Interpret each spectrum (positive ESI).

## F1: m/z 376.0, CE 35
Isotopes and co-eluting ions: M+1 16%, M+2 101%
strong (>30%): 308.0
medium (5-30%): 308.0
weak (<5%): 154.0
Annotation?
[M+H]+ of C15H16Cl3N3O2: Prochloraz, CCCN(CCOc1c(Cl)cc(Cl)cc1Cl)C(=O)n1ccnc1. This scan alone may not settle the call. Elutes at 2989 s.
Possible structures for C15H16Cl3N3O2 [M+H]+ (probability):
- Prochloraz, CCCN(CCOc1c(Cl)cc(Cl)cc1Cl)C(=O)n1ccnc1, p=0.91
- not listed, p=0.09

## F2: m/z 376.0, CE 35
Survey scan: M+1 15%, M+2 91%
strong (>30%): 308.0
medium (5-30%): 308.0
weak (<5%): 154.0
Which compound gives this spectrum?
[M+H]+ of C15H16Cl3N3O2: Prochloraz, CCCN(CCOc1c(Cl)cc(Cl)cc1Cl)C(=O)n1ccnc1. This scan alone may not settle the call. Elutes at 2993 s.
Possible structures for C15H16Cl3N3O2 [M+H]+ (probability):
- Prochloraz, CCCN(CCOc1c(Cl)cc(Cl)cc1Cl)C(=O)n1ccnc1, p=0.91
- not listed, p=0.09

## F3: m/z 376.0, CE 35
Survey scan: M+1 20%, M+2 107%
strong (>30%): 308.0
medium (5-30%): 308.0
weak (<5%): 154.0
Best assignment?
[M+H]+ of C15H16Cl3N3O2: Prochloraz, CCCN(CCOc1c(Cl)cc(Cl)cc1Cl)C(=O)n1ccnc1. This scan alone may not settle the call. Elutes at 2997 s.
Possible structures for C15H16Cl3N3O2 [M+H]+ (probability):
- Prochloraz, CCCN(CCOc1c(Cl)cc(Cl)cc1Cl)C(=O)n1ccnc1, p=0.91
- not listed, p=0.09

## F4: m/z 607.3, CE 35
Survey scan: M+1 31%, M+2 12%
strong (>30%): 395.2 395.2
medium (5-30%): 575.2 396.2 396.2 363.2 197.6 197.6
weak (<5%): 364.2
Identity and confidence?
C33H39N2O9+; most likely C33H38N2O9 as [M+H]+. No structure assigned. This scan alone may not settle the call. Elutes at 3027 s.
Possible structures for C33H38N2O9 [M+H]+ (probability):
- COC(=O)C1C2CC3c4[nH]c5cc(OC)ccc5c4CCN3CC2=CC(OC(=O)c2cc(OC)c(OC)c(OC)c2)C1OC, p=0.18
- COC(=O)C1=C2Nc3cc(OC)c(OC)cc3C23CCN2CC=CC(C(C)OC(=O)c4cc(OC)c(OC)c(OC)c4)(C1)C23 (in silico), p=0.05
- not listed, p=0.77

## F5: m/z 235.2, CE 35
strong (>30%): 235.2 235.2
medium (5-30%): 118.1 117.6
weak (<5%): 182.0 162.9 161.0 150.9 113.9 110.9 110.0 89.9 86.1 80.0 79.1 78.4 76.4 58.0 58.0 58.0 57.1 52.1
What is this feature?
Best ion formula, uncertain: C14H23N2O+. This spectrum alone may not be enough to confirm it. Elutes at 3049 s.

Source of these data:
Study organism: Lotus japonicus
MS platform: LTQ-FT (Thermo Fisher Scientific)
Sample metadata: organism: Lotus japonicus; ecotype: MG-20; tissue: leaf
Dataset: Metabolic profiling of flavonoids in Lotus japonicus
Repository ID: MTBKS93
